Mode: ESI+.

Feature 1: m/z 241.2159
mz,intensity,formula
241.216,459,C15H29O2+ (precursor)
236.879,88,
231.900,81,
208.884,266,
195.174,116,C13H23O+ loss of C2H6O
195.138,57,
163.148,67,C12H19+ loss of C3H10O2
149.133,141,
135.117,170,
135.080,51,
123.117,263,C9H15+ loss of C6H14O2
121.101,175,C9H13+ loss of C6H16O2
113.096,113,C7H13O+ loss of C8H16O
109.101,539,C8H13+ loss of C7H16O2
107.086,272,C8H11+ loss of C7H18O2
97.101,199,C7H13+ loss of C8H16O2
97.065,45,C6H9O+ loss of C9H20O
95.086,711,C7H11+ loss of C8H18O2
95.049,60,C6H7O+ loss of C9H22O
93.070,395,C7H9+ loss of C8H20O2
93.037,325,
91.054,85,C7H7+ loss of C8H22O2
90.948,99,
85.101,145,C6H13+ loss of C9H16O2
85.065,66,C5H9O+ loss of C10H20O
83.086,423,C6H11+ loss of C9H18O2
81.070,999,C6H9+ loss of C9H20O2
79.054,360,C6H7+ loss of C9H22O2
75.026,227,
72.937,372,
71.049,239,C4H7O+ loss of C11H22O
69.070,622,C5H9+ loss of C10H20O2
68.954,130,
67.054,786,C5H7+ loss of C10H22O2
57.070,225,C4H9+ loss of C11H20O2
55.055,551,C4H7+ loss of C11H22O2
Which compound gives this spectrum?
Tentatively the lipid FA 15:1 (C15H28O2, [M+H]+).

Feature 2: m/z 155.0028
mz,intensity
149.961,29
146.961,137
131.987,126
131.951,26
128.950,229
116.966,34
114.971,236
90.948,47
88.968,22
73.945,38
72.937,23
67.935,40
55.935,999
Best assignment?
Reads as inorganic or metal-containing ion.

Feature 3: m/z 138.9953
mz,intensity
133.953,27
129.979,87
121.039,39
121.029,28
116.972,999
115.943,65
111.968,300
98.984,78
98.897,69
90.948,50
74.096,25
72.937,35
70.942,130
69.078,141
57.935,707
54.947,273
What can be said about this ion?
Reads as inorganic or metal-containing ion.

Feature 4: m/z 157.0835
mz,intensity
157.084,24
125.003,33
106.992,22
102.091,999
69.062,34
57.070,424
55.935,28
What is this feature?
Best ion formula, uncertain: C6H14NaO3+. This spectrum alone may not be enough to confirm it. Much of the strong signal is not assigned to this ion.

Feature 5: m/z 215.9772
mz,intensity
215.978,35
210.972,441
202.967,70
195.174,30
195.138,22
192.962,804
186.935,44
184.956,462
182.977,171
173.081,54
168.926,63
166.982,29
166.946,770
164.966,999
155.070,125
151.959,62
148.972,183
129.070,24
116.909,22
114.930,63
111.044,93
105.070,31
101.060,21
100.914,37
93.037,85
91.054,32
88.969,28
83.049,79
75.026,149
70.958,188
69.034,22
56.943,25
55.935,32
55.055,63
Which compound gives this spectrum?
Reads as inorganic or metal-containing ion.

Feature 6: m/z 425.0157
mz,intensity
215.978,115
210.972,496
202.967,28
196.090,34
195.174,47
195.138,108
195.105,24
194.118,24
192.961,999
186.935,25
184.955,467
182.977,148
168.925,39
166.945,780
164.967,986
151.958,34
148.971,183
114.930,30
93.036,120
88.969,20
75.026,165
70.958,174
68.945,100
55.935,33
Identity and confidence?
Reads as inorganic or metal-containing ion.

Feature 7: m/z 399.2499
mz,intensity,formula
370.207,35,
335.682,33,
330.066,38,
199.073,104,C6H16O5P+
195.175,77,C13H23O+
195.104,76,
194.118,107,
175.914,35,
164.058,36,
143.010,40,C2H8O5P+
141.147,34,
130.064,34,
121.066,138,C8H9O+
111.068,36,
105.069,38,
101.096,160,C6H13O+ (piece *CCOCCCC)
98.984,274,H4O4P+
95.086,60,C7H11+
95.050,39,
91.054,42,C7H7+
89.060,243,C4H9O2+
85.028,358,C4H5O2+
83.086,73,C6H11+
81.070,54,C6H9+
71.086,45,C5H11+
70.980,133,
57.070,999,C4H9+ (piece *CCCC)
55.055,290,C4H7+
What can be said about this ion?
[M+H]+ of C18H39O7P, probably Tri(butoxyethyl)phosphate, CCCCOCCOP(=O)(OCCOCCCC)OCCOCCCC.
Structure candidates for C18H39O7P [M+H]+, most likely first: Tri(butoxyethyl)phosphate, CCCCOCCOP(=O)(OCCOCCCC)OCCOCCCC (0.80) | tris[2-(2-methylpropoxy)ethyl] phosphate, CC(C)COCCOP(=O)(OCCOCC(C)C)OCCOCC(C)C (0.06) | not listed (0.14)

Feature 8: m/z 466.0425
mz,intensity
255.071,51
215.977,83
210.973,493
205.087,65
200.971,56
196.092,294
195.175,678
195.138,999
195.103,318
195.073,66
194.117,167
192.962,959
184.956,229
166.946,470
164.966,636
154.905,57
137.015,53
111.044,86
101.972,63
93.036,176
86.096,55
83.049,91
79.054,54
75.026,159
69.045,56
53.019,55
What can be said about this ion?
Low-mass fragments fit 111.044 C6H7O2+, 86.096 C5H12N+, 83.049 C5H7O+, 79.054 C6H7+, 69.045 C3H5N2+.
